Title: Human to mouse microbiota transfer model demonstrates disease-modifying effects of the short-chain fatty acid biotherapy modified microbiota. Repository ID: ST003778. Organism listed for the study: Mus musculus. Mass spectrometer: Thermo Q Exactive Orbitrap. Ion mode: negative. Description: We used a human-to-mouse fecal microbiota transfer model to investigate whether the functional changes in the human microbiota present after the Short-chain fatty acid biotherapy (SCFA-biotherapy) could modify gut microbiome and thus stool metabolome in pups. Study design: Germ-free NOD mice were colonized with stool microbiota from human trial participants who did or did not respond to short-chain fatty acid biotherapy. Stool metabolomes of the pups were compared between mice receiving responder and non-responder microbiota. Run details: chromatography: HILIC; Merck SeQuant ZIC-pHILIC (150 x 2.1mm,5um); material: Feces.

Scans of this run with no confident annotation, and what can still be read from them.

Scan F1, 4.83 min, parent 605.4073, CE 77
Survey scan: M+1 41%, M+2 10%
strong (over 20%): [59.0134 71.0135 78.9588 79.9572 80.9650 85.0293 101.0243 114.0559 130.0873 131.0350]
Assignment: Small ions: 131.0350 C5H7O4-, 130.0873 C6H12NO2-, 114.0559 C5H8NO2-, 101.0243 C4H5O3-, 85.0293 C4H5O2-, 71.0135 C3H3O2-, 59.0134 C2H3O2-.

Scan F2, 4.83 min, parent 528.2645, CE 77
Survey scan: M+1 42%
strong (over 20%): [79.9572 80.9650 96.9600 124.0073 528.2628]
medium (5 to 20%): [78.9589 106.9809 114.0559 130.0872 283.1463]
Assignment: Small ions: 130.0872 C6H12NO2-, 114.0559 C5H8NO2-.

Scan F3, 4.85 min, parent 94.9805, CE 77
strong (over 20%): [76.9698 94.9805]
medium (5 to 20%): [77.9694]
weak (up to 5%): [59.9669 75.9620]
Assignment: Reads as inorganic or metal-containing ion. This scan alone may not settle the call. (p = 0.78)

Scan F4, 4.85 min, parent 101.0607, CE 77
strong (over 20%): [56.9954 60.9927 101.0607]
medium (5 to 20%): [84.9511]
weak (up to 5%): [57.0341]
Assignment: Best ion formula, uncertain: C5H9O2-. Much of the strong signal is not assigned to this ion. The spectrum may be mixed.

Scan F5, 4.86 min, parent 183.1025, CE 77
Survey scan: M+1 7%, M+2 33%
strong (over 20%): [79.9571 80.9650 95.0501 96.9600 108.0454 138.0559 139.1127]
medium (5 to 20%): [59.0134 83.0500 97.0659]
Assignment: Best ion formula, uncertain: C10H15O3-. Much of the strong signal is not assigned to this ion.

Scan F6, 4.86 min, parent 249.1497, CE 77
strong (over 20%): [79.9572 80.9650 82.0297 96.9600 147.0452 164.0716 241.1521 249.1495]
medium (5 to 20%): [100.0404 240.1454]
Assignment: Best ion formula, uncertain: C15H21O3-. Much of the strong signal is not assigned to this ion.

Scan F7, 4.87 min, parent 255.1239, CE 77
strong (over 20%): [57.0342 [C3H5O-] 79.9572 123.0814 [C8H11O-] 149.0971 [C10H13O-] 151.1127 [C10H15O-] 175.1127 [C12H15O- (CH4O4 lost)] 193.1232 [C12H17O2- (CH2O3 lost)]]
medium (5 to 20%): [80.9649 96.9600 176.1160]
Assignment: Ion C13H19O5-, likely [M-H]- of C13H20O5; structure open. (p = 0.88) The spectrum may be mixed.

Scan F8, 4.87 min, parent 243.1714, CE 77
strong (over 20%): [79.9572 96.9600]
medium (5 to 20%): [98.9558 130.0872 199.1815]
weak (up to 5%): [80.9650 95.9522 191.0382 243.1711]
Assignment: Best ion formula, uncertain: C12H23N2O3-. This spectrum alone may not be enough to confirm it. Much of the strong signal is not assigned to this ion. The spectrum may be mixed.

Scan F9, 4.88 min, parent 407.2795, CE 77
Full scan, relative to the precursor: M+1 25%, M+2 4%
strong (over 20%): [407.2795 [C24H39O5- (precursor)]]
weak (up to 5%): [69.0343 [C4H5O-] 80.9650 92.0646 289.2170 [C19H29O2-] 343.2645 [C23H35O2- (CH2O2 + H2O lost)] 371.2588 [C24H35O3- (2 H2O lost)] 372.2621 389.2686 [C24H37O4- (H2O lost)] 405.2636]
Assignment: Tentatively cholic acid, CC(CCC(=O)O)C1CCC2C3C(O)CC4CC(O)CCC4(C)C3CC(O)C12C or a related isomer (C24H40O5, [M-H]-). Class: Steroids and steroid derivatives. (p = 0.69).
Possible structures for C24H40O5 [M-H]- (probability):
  CC(CCC(=O)O)C1CCC2C3C(O)CC4CC(O)CCC4(C)C3C(O)CC12C (0.07)
  1,3,12-Trihydroxycholan-24-oic acid, CC(CCC(=O)O)C1CCC2C3CCC4CC(O)CC(O)C4(C)C3CC(O)C12C (0.05)
  CC(CCC(=O)O)C1CCC2C3C(CCC12C)C1(C)CCC(O)CC1CC3(O)O (0.04)
  avicholic acid, CC(CCC(=O)O)C1C(O)CC2C3C(O)CC4CC(O)CCC4(C)C3CCC21C (0.04)
  cholic acid, CC(CCC(=O)O)C1CCC2C3C(O)CC4CC(O)CCC4(C)C3CC(O)C12C (0.03)
  other (0.77)

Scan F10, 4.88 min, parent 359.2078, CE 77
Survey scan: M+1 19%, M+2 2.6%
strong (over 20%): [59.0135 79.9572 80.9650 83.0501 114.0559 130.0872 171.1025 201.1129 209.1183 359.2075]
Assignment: Small ions: 171.1025 C9H15O3-, 130.0872 C6H12NO2-, 114.0559 C5H8NO2-, 83.0501 C5H7O-, 59.0135 C2H3O2-.

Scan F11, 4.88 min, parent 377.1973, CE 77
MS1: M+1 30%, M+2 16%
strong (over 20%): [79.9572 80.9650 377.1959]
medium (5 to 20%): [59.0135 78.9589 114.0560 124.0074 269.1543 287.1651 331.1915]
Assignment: Best ion formula, uncertain: C21H29O6-.

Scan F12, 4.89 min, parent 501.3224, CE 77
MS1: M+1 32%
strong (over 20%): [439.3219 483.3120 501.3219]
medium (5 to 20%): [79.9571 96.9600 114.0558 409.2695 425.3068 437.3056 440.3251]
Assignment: Ion formula C30H45O6-; adduct and structure open.

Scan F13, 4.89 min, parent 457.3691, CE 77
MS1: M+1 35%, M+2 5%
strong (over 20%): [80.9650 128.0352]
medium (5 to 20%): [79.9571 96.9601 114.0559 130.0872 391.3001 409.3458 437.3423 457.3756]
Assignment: Small ions: 130.0872 C6H12NO2-, 128.0352 C5H6NO3-, 114.0559 C5H8NO2-.

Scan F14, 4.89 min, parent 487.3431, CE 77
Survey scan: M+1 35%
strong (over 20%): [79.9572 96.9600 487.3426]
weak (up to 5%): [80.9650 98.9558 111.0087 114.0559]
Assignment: Best ion formula, uncertain: C30H47O5-. Much of the strong signal is not assigned to this ion.

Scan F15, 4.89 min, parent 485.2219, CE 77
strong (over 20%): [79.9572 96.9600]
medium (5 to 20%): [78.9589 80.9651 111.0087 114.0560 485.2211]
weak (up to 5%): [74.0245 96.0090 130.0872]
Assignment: Ranked ion formulas (unconfirmed): C25H33N4O4S- (92% of fragment height). Small ions: 114.0560 C5H8NO2-, 111.0087 C5H3O3-. The spectrum may be mixed.

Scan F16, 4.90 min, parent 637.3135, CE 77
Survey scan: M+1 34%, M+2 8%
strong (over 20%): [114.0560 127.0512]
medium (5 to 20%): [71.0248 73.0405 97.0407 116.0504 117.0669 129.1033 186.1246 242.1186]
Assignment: Ranked ion formulas (unconfirmed): C36H41N6O5- (91% of fragment height). Small ions: 129.1033 C6H13N2O-, 127.0512 C5H7N2O2-, 117.0669 C4H9N2O2-, 116.0504 C8H6N-, 114.0560 C5H8NO2-, 97.0407 C4H5N2O-, 73.0405 C2H5N2O-, 71.0248 C2H3N2O-.

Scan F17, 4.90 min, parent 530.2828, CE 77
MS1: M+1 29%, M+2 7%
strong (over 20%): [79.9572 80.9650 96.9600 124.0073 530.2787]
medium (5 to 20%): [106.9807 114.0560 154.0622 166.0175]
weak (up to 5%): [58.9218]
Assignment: Small ions: 154.0622 C6H8N3O2-, 114.0560 C5H8NO2-.

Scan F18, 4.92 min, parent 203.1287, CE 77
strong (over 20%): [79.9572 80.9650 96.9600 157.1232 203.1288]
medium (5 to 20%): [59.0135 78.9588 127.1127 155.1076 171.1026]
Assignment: Best ion formula, uncertain: C10H19O4-. Much of the strong signal is not assigned to this ion. The spectrum may be mixed.

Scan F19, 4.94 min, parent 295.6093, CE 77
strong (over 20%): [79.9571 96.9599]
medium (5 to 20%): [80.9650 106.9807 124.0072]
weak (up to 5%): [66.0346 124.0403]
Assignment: Reads as inorganic or metal-containing ion. (p = 0.80) The spectrum may be mixed.

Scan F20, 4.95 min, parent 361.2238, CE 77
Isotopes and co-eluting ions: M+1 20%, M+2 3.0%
strong (over 20%): [59.0134 [C2H3O2-] 79.9572 80.9650 83.0501 [C5H7O-] 87.0450 [C4H7O2-] 114.0559 171.1024 [C9H15O3-] 201.1131 [C10H17O4-] 229.1443 [C12H21O4-] 361.2234 [C18H33O7- (precursor)]]
Assignment: Best ion formula, uncertain: C18H33O7-. Another ion of the same compound would help confirm this. (p = 0.52)

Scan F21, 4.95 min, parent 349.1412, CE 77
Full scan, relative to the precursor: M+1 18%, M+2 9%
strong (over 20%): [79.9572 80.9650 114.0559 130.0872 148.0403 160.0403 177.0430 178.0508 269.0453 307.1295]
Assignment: Ranked ion formulas (unconfirmed): C17H21N2O6- (82% of fragment height). Mass differences fit C2H2O to 307.1295. Small ions: 130.0872 C6H12NO2-, 114.0559 C5H8NO2-.

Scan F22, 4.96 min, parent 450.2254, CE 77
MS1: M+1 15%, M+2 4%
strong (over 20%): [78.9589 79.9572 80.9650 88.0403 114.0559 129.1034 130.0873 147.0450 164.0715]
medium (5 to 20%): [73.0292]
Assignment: Small ions: 130.0873 C6H12NO2-, 129.1034 C6H13N2O-, 114.0559 C5H8NO2-, 88.0403 C3H6NO2-, 73.0292 C3H5O2-.

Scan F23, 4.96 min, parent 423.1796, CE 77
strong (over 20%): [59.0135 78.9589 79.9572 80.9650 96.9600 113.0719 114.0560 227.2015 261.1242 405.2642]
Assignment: Ranked ion formulas (unconfirmed): C17H31N2O8S- (73% of fragment height). Small ions: 114.0560 C5H8NO2-, 113.0719 C5H9N2O-, 59.0135 C2H3O2-. The spectrum may be mixed.

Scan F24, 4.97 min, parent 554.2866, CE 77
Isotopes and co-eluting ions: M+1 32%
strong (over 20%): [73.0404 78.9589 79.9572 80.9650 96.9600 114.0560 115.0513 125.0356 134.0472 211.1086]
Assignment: Small ions: 134.0472 C5H4N5-, 125.0356 C5H5N2O2-, 115.0513 C4H7N2O2-, 114.0560 C5H8NO2-, 73.0404 C2H5N2O-.

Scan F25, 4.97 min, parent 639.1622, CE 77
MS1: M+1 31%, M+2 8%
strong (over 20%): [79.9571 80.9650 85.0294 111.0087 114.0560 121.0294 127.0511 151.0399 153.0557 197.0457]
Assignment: Small ions: 153.0557 C8H9O3-, 127.0511 C5H7N2O2-, 114.0560 C5H8NO2-, 111.0087 C5H3O3-, 85.0294 C4H5O2-.

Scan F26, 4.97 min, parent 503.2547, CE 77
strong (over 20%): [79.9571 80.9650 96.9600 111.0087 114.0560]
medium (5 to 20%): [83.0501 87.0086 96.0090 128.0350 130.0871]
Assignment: Ranked ion formulas (unconfirmed): C22H39N4O7S- (89% of fragment height). Small ions: 130.0871 C6H12NO2-, 128.0350 C5H6NO3-, 114.0560 C5H8NO2-, 111.0087 C5H3O3-, 96.0090 C4H2NO2-, 87.0086 C3H3O3-, 83.0501 C5H7O-. The spectrum may be mixed.

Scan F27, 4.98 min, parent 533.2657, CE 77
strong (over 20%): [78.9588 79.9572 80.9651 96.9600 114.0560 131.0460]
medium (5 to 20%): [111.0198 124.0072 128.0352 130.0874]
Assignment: Ranked ion formulas (unconfirmed): C23H41N4O8S- (91% of fragment height). Small ions: 130.0874 C6H12NO2-, 128.0352 C5H6NO3-, 114.0560 C5H8NO2-, 111.0198 C4H3N2O2-. The spectrum may be mixed.

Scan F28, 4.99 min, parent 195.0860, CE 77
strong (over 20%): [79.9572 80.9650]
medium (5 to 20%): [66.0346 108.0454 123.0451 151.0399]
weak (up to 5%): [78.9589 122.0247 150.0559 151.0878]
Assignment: Small ions: 66.0346 C4H4N-. The spectrum may be mixed.

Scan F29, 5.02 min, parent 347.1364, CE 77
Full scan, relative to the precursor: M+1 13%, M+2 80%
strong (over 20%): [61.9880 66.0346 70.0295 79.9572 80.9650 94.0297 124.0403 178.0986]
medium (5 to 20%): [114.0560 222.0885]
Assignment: Small ions: 124.0403 C6H6NO2-, 114.0560 C5H8NO2-, 94.0297 C5H4NO-, 70.0295 C3H4NO-, 66.0346 C4H4N-.

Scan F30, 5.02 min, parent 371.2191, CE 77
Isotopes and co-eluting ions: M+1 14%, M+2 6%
strong (over 20%): [79.9571 80.9650 81.0344 [C5H5O-] 83.0501 [C5H7O-] 100.0767 [C5H10NO-] 114.0560 [C5H8NO2-] 130.0872 [C6H12NO2-] 199.1815 [C11H23N2O-] 243.1711 [C12H23N2O3-] 371.2173 [C18H31N2O6- (precursor)]]
Assignment: Tentatively O=C(O)CCCCC(=O)NCCCCCCNC(=O)CCCCC(=O)O or a related isomer (C18H32N2O6, [M-H]-). (p = 0.52).
Possible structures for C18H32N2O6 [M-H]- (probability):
  O=C(O)CCCCC(=O)NCCCCCCNC(=O)CCCCC(=O)O (0.40)
  other (0.60)

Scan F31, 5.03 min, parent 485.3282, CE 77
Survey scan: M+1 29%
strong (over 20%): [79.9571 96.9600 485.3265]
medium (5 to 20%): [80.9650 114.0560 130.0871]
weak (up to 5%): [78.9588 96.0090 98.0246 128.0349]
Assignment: Small ions: 130.0871 C6H12NO2-, 114.0560 C5H8NO2-.

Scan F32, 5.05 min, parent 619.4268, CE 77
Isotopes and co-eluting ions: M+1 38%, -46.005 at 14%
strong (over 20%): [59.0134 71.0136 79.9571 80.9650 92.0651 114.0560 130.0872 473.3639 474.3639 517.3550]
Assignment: Small ions: 130.0872 C6H12NO2-, 114.0560 C5H8NO2-, 71.0136 C3H3O2-, 59.0134 C2H3O2-.

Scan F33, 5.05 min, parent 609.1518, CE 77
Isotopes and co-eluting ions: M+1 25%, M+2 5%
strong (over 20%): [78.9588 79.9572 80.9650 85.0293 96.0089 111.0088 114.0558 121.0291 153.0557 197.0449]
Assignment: Small ions: 153.0557 C8H9O3-, 114.0558 C5H8NO2-, 111.0088 C5H3O3-, 96.0089 C4H2NO2-, 85.0293 C4H5O2-.

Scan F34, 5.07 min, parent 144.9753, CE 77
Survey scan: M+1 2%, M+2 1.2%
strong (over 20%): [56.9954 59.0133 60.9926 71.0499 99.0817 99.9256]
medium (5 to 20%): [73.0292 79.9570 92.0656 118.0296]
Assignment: Not annotated.
